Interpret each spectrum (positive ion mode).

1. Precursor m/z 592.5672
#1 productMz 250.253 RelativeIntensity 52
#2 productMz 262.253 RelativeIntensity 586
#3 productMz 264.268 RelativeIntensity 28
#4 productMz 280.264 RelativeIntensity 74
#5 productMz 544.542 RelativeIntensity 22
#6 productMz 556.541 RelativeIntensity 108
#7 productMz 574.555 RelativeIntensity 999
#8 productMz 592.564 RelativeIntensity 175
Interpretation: A weak lead: Cer 38:2;O2, C38H73NO3, [M+H]+. Eluted at 7.6 min.
Assigned peaks: 592.564 C38H74NO3+ (precursor); 574.555 C38H72NO2+ (H2O lost); 280.264 C18H34NO+; 262.253 C18H32N+; 250.253 C17H32N+

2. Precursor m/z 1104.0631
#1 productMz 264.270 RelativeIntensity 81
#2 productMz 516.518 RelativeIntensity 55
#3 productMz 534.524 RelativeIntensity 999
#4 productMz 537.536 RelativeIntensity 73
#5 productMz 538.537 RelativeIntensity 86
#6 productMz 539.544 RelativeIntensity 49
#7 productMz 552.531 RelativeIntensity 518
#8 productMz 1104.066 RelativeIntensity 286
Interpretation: Best ion formula, uncertain: C70H139N2O6+. Some main peaks are unassigned, so the spectrum may be mixed. Eluted at 7.2 min.

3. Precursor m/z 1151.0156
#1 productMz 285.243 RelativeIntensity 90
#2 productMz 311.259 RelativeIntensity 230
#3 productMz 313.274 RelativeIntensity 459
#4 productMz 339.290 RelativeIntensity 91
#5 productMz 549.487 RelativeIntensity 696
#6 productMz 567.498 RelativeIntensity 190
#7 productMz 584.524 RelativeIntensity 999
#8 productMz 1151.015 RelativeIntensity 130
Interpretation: Ion formula C70H136NO10+; adduct and structure open. This ion alone may not settle the call. Some main peaks are unassigned, so the spectrum may be mixed. Eluted at 7.5 min.

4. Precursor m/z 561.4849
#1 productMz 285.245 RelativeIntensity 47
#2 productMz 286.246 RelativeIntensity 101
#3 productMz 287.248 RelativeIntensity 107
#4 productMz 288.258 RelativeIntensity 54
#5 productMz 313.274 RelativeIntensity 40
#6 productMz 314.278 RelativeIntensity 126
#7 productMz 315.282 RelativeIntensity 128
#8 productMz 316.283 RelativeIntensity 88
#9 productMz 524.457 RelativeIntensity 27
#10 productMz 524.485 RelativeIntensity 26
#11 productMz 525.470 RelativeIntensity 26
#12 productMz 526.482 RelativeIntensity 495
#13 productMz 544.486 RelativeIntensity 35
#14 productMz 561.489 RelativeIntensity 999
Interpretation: Best ion formula, uncertain: C36H65O4+. Eluted at 7.4 min.

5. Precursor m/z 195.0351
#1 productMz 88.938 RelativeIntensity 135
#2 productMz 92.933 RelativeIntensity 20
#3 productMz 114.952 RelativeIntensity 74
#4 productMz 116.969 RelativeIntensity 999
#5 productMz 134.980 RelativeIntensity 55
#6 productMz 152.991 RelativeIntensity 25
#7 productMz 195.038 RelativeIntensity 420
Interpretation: Likely inorganic or metal-containing ion. Eluted at 7.3 min.

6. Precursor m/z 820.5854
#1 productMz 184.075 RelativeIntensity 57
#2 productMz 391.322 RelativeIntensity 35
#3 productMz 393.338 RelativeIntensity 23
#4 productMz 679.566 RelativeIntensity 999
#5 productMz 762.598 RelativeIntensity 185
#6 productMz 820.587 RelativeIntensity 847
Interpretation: Best ion formula, uncertain: C47H83NO8P+. Eluted at 7.3 min.

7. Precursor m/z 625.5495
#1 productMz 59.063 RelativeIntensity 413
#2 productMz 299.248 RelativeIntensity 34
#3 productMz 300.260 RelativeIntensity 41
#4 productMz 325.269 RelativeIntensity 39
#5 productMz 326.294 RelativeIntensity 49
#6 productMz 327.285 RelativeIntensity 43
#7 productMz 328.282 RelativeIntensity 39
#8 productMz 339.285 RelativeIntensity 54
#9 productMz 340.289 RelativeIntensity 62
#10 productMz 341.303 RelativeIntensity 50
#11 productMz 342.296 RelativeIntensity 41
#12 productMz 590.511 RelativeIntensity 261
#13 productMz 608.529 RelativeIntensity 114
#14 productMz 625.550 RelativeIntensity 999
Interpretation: Best ion formula, uncertain: C37H73N2O5+. This ion alone may not settle the call. Eluted at 7.6 min.

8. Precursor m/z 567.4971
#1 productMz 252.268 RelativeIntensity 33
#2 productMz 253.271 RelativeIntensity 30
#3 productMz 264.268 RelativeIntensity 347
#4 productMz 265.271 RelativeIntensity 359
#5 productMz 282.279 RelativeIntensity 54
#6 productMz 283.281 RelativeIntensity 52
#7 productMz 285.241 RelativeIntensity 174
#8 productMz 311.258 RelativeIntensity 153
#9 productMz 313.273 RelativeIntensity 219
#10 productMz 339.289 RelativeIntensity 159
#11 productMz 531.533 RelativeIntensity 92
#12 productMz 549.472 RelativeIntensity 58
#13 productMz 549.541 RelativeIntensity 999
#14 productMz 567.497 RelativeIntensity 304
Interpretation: Ion formula C35H67O5+; adduct and structure open. Some main peaks are unassigned, so the spectrum may be mixed. Eluted at 7.5 min.

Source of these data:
Source: Homo sapiens
Method: positive mode QTOF
Material: cultured liver cells
Strain: Huh-7
Study: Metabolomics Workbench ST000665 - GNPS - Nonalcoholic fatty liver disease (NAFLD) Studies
